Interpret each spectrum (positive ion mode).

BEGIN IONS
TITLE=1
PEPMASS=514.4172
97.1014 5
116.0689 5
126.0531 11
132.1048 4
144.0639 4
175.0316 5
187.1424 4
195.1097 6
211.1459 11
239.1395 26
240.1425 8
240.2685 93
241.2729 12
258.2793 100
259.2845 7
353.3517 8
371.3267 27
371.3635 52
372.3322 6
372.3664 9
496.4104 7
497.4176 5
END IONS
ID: Small ions: 116.0689 C5H10NO2+, 97.1014 C7H13+. Retention 707 s.

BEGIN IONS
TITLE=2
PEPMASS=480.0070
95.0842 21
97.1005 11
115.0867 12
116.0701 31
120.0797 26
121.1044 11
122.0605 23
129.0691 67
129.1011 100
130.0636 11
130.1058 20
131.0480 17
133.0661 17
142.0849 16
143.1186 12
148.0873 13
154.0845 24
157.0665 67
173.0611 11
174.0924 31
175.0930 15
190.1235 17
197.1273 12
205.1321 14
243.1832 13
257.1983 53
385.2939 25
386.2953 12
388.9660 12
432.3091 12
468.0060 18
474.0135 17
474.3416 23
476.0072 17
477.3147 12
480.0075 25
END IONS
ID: Small ions: 116.0701 C5H10NO2+, 115.0867 C5H11N2O+, 97.1005 C7H13+. Retention 472 s.

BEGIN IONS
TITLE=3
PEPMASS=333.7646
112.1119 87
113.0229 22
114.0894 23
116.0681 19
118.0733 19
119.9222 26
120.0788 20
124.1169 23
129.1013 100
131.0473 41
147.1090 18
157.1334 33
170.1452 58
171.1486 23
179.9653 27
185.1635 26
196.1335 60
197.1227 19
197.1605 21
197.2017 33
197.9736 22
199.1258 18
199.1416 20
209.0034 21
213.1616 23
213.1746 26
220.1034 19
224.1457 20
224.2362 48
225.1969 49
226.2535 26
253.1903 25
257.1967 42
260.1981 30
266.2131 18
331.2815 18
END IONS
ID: Small ions: 116.0681 C5H10NO2+, 112.1119 C7H14N+. Retention 477 s.

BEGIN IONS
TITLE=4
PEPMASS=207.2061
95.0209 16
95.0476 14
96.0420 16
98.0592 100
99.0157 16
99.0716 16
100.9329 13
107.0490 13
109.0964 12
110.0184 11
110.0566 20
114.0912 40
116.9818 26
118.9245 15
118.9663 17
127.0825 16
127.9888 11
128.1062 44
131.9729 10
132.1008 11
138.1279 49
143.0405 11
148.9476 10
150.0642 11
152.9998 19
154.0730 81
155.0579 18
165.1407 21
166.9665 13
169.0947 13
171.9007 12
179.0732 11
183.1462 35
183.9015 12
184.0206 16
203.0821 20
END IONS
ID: Unassigned. Retention 623 s.

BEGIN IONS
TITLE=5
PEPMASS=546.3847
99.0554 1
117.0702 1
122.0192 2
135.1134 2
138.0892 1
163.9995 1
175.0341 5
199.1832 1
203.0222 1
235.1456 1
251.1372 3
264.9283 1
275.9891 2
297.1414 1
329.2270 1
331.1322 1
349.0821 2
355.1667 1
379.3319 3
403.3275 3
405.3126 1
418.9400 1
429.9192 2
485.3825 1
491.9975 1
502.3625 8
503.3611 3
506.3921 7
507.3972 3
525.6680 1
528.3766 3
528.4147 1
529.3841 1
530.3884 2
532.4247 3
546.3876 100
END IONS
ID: Ion formula probably C29H53N3NaO5+. A better scan would help confirm this. Estimated probability 0.65. Retention 718 s.
Fragment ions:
  99.0554: C4H7N2O+
  117.0702: C9H9+
  528.3766: C29H51N3NaO4+ (loss of H2O)
  546.3876: precursor

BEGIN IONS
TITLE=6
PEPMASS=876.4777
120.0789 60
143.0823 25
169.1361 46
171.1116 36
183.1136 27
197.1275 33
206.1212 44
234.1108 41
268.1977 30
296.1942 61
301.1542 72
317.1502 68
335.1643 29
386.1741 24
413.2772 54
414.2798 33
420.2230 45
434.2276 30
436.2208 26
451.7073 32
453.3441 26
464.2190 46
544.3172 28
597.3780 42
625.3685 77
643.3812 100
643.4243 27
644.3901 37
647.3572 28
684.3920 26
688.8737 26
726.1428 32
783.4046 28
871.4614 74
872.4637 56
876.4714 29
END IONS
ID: Likely formula C46H65N7O10 ([M+H]+, ion C46H66N7O10+). Class: Peptidomimetics. Estimated probability 0.80. Retention 560 s.
Fragment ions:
  120.0789: C8H10N+
  143.0823: C6H11N2O2+
  171.1116: C8H15N2O2+
  197.1275: C10H17N2O2+
  206.1212: C6H16N5O3+
  783.4046: C43H55N6O8+ (loss of C3H11NO2)
  876.4714: precursor

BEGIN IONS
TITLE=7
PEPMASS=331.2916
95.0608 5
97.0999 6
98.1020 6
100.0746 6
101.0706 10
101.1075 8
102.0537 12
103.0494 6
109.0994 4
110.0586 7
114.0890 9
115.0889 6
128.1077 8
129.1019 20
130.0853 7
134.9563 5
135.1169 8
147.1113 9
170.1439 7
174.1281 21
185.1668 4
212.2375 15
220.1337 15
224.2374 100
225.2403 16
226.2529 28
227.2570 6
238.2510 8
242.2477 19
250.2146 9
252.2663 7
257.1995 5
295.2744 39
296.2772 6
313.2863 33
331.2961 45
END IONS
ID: Small ions: 102.0537 C4H8NO2+, 101.1075 C5H13N2+, 101.0706 C4H9N2O+, 97.0999 C7H13+. Formula candidates: C18H39N2O3+, score 0.18. Retention 472 s.

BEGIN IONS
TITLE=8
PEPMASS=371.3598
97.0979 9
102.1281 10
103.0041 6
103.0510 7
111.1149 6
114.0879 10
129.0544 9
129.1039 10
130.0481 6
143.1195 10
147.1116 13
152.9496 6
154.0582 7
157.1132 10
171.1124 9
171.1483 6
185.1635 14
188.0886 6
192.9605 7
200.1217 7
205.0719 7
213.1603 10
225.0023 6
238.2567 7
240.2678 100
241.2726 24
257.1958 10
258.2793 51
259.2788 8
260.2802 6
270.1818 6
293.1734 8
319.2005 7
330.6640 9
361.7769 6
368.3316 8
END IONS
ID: Likely formula C22H46N2O2 ([M+H]+, ion C22H47N2O2+). A better scan would help confirm this. Estimated probability 0.87. Retention 609 s.
Fragment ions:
  102.1281: C6H16N+
  103.0510: C3H7N2O2+
  111.1149: C8H15+
  147.1116: C6H15N2O2+
  171.1483: C9H19N2O+
  185.1635: C10H21N2O+
  240.2678: C16H34N+
  258.2793: C16H36NO+

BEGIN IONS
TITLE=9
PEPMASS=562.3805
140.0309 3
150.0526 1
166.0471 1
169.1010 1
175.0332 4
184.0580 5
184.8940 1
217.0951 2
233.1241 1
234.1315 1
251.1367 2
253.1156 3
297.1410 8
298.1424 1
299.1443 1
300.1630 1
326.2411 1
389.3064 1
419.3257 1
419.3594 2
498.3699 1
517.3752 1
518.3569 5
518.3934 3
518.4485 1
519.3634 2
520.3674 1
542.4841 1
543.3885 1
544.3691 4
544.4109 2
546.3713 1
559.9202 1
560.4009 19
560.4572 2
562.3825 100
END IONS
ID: Precursor loses H2O to 544.3691, CO2 to 518.3934. Retention 719 s.

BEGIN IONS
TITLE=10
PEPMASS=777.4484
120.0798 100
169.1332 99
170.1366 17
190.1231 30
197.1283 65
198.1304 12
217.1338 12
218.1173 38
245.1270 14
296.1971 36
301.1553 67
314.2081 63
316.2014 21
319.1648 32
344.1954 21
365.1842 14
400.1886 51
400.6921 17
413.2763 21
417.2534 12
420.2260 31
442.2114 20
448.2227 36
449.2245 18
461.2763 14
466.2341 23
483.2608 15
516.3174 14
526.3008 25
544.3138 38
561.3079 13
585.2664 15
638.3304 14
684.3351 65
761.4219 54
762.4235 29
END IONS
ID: Ion formula probably C42H61N6O8+. Estimated probability 0.63. Retention 537 s.
Fragment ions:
  120.0798: C8H10N+
  169.1332: C9H17N2O+
  190.1231: C12H16NO+
  197.1283: C10H17N2O2+
  217.1338: C13H17N2O+
  218.1173: C13H16NO2+
  245.1270: C14H17N2O2+
  448.2227: C26H30N3O4+
  585.2664: C28H37N6O8+
  761.4219: C41H57N6O8+ (loss of CH4)

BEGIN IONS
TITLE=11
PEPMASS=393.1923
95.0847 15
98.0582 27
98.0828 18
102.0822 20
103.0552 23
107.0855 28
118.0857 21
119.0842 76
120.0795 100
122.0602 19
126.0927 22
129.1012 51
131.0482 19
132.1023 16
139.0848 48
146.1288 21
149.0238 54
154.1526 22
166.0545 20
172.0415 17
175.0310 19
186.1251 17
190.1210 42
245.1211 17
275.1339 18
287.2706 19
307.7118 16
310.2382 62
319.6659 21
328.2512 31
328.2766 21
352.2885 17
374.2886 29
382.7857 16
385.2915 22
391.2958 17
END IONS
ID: Small ions: 146.1288 C6H16N3O+, 118.0857 C5H12NO2+, 107.0855 C8H11+. Retention 543 s.

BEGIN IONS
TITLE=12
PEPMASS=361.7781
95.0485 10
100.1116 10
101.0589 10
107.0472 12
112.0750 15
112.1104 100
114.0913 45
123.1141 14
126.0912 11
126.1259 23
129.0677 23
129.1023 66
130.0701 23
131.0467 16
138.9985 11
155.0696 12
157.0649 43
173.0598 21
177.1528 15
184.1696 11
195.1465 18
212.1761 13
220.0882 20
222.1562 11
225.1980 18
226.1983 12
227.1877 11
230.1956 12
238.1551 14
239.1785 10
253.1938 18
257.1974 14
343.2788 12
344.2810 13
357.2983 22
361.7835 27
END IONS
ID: Small ions: 126.1259 C8H16N+, 112.1104 C7H14N+, 100.1116 C6H14N+. Retention 483 s.

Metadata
Organism: Photorhabdus or Xenorhabdus
MS platform: impact
Preparation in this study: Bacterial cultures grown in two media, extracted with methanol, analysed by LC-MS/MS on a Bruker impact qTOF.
Material: bacterial culture extract
Extract: methanol
Method: Bruker impact qTOF LC-MS/MS
Dataset: PhotoXeno Thai screen
